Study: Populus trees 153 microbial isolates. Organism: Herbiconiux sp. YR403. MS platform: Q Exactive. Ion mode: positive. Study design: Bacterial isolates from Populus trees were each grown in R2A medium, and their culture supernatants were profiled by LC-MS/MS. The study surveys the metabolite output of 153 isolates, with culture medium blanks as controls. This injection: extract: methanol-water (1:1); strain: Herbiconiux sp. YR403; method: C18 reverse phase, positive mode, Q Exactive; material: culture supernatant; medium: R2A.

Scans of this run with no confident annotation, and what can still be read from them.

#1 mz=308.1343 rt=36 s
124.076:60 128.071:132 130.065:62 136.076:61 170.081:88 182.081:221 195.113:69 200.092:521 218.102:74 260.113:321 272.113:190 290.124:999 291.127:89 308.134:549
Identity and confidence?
[M+H]+ of C12H21NO8; a weak lead is CC(=O)CNC1C(O)OC(CO)C(O)C1OC(C)C(=O)O or something close to it. Confidence 0.51.
Possible structures for C12H21NO8 [M+H]+ (probability): CC(=O)CNC1C(O)OC(CO)C(O)C1OC(C)C(=O)O: 42%; something else: 58%
Peak assignments: 308.134: precursor; 290.124: C12H20NO7+ (loss of H2O); 272.113: C12H18NO6+ (loss of 2 H2O); 260.113: C11H18NO6+ (loss of CH4O2); 218.102: C9H16NO5+ (loss of C3H6O3); 200.092: C9H14NO4+ (loss of C3H8O4); 182.081: C9H12NO3+ (loss of C3H10O5); 170.081: C8H12NO3+ (loss of C4H10O5); 136.076: C8H10NO+ (loss of C4H12O7); 130.065: C9H8N+ (loss of C3H14O8); 128.071: C6H10NO2+ (loss of C6H12O6); 124.076: C7H10NO+ (loss of C5H12O7)

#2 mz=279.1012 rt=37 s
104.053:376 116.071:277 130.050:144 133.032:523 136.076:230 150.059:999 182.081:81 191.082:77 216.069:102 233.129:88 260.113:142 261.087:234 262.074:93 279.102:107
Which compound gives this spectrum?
Tentatively gamma-Glutamylmethionine, CSCCC(NC(=O)CCC(N)C(=O)O)C(=O)O (C10H18N2O5S, [M+H]+). Likely class: Carboxylic acids and derivatives. Confidence 0.53.
Possible structures for C10H18N2O5S [M+H]+ (probability): gamma-Glutamylmethionine, CSCCC(NC(=O)CCC(N)C(=O)O)C(=O)O: 53%; Glu-Met, CSCCC(NC(=O)C(N)CCC(=O)O)C(=O)O: 3%; something else: 44%
Peak assignments: 279.102: precursor; 262.074: C10H16NO5S+ (loss of NH3); 216.069: C9H14NO3S+ (loss of CH5NO2); 191.082: C10H11N2O2+ (loss of H8O3S); 182.081: C9H12NO3+ (loss of CH7NO2S); 150.059: C5H12NO2S+ (loss of C5H7NO3); 136.076: C8H10NO+ (loss of C2H9NO4S); 133.032: C5H9O2S+ (loss of C5H10N2O3); 130.050: C5H8NO3+ (loss of C5H11NO2S); 116.071: C5H10NO2+ (loss of C5H9NO3S); 104.053: C4H10NS+ (loss of C6H9NO5)

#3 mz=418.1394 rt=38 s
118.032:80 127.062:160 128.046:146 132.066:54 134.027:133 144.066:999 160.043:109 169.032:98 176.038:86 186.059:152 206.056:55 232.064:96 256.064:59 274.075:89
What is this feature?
C15H24N5O7S+; most likely C15H23N5O7S as [M+H]+. No structure assigned. Confidence 0.89.
Possible structures for C15H23N5O7S [M+H]+ (probability): CC(=O)NC(CCSCC1OC(n2cnc(C(N)=O)c2N)C(O)C1O)C(=O)O (in silico): 19%; something else: 81%
Peak assignments: 256.064: C11H14NO4S+ (loss of C4H10N4O3); 232.064: C9H14NO4S+ (loss of C6H10N4O3); 206.056: C9H8N3O3+; 186.059: C8H12NO2S+; 176.038: C6H10NO3S+; 169.032: C8H9O2S+; 160.043: C6H10NO2S+; 144.066: C6H10NO3+; 134.027: C4H8NO2S+; 132.066: C5H10NO3+; 128.046: C4H6N3O2+; 127.062: C4H7N4O+; 118.032: C4H8NOS+

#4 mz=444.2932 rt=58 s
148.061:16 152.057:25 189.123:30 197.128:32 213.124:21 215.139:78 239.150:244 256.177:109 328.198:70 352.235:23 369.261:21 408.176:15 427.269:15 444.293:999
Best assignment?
Tentative composition C19H38N7O5+. Confidence 0.59.
Peak assignments: 444.293: precursor; 369.261: C17H33N6O3+ (loss of C2H5NO2); 352.235: C17H30N5O3+ (loss of C2H8N2O2); 328.198: C14H26N5O4+ (loss of C5H12N2O); 256.177: C11H22N5O2+ (loss of C8H16N2O3); 239.150: C11H19N4O2+; 215.139: C10H19N2O3+; 213.124: C10H17N2O3+; 197.128: C10H17N2O2+; 189.123: C8H17N2O3+; 152.057: C5H6N5O+; 148.061: C5H10NO4+

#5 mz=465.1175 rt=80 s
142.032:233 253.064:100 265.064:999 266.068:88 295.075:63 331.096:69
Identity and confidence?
Ranked ion formulas (unconfirmed): C17H25N2O11S+ (score 0.15, explains 100%).

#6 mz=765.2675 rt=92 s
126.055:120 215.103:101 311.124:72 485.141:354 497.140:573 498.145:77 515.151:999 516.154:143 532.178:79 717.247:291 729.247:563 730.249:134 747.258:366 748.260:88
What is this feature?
Precursor loses H2O to 747.258, 2 H2O to 729.247. Low-mass fragments fit 126.055 C6H8NO2+.

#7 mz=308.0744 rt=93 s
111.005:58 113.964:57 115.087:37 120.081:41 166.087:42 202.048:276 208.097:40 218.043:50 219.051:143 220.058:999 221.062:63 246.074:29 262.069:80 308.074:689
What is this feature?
C12H15NNaO7+; most likely C12H15NO7 as [M+Na]+. No structure assigned. This ion alone may not settle the call. Confidence 0.89.
Peak assignments: 308.074: precursor; 262.069: C11H13NNaO5+ (loss of CH2O2); 220.058: C9H11NNaO4+ (loss of C3H4O3); 219.051: C8H11O7+ (loss of C4H4NNa); 218.043: C9H9NNaO4+ (loss of C3H6O3); 202.048: C9H9NNaO3+ (loss of C3H6O4); 166.087: C9H12NO2+ (loss of C3H3NaO5); 120.081: C8H10N+ (loss of C4H5NaO7); 111.005: C3H4NaO3+ (loss of C9H11NO4)

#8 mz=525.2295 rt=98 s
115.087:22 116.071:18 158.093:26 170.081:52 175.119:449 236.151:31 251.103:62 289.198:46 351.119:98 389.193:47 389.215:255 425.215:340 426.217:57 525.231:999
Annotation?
Low-mass fragments fit 170.081 C8H12NO3+, 158.093 C6H12N3O2+.

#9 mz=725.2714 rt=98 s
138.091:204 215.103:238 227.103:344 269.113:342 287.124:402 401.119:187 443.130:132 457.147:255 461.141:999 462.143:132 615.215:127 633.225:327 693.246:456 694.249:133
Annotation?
Ranked ion formulas (unconfirmed): C28H45N4O18+ (score 0.16, explains 96%). Precursor loses CH4O to 693.246. Low-mass fragments fit 138.091 C8H12NO+.

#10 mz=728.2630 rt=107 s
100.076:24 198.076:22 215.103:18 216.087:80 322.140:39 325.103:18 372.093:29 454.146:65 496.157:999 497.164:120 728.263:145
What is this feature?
Unknown.

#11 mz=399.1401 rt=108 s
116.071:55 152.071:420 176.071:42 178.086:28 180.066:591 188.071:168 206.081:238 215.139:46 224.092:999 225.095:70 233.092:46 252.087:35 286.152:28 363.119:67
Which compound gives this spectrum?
Ranked ion formulas (unconfirmed): C17H23N2O9+ (score 0.88, explains 86%). The first would be C17H22N2O9 as [M+H]+. Under C17H23N2O9+: assigned ions: 363.119 C17H19N2O7+, 233.092 C12H13N2O3+, 224.092 C11H14NO4+, 215.139 C10H19N2O3+, 206.081 C11H12NO3+, 188.071 C11H10NO2+, 180.066 C9H10NO3+, 176.071 C10H10NO2+, 152.071 C8H10NO2+, 116.071 C5H10NO2+.

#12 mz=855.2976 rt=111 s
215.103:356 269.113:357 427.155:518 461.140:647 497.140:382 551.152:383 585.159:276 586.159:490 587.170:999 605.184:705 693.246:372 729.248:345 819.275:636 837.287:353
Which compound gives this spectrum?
Precursor loses H2O to 837.287, 2 H2O to 819.275, C6H10O5 to 693.246.

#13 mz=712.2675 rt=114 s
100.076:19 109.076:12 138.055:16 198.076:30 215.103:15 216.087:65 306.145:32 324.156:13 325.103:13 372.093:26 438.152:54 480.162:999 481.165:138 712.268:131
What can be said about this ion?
Unknown.

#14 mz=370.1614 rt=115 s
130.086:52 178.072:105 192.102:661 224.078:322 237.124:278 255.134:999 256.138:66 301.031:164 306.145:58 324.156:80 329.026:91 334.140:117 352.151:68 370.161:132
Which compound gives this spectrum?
Tentative composition C16H24N3O7+. Confidence 0.77.
Peak assignments: 370.161: precursor; 352.151: C16H22N3O6+ (loss of H2O); 334.140: C16H20N3O5+ (loss of 2 H2O); 324.156: C15H22N3O5+ (loss of CH2O2); 306.145: C15H20N3O4+ (loss of CH2O2 + H2O); 255.134: C12H19N2O4+ (loss of C4H5NO3); 237.124: C12H17N2O3+ (loss of C4H7NO4); 192.102: C11H14NO2+ (loss of C5H10N2O5); 130.086: C6H12NO2+

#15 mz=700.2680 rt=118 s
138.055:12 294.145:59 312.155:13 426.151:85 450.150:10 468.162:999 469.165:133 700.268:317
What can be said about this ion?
Ranked ion formulas (unconfirmed): C35H40F2N3O10+ (score 0.81, explains 100%). The first would be C35H39F2N3O10 as [M+H]+.
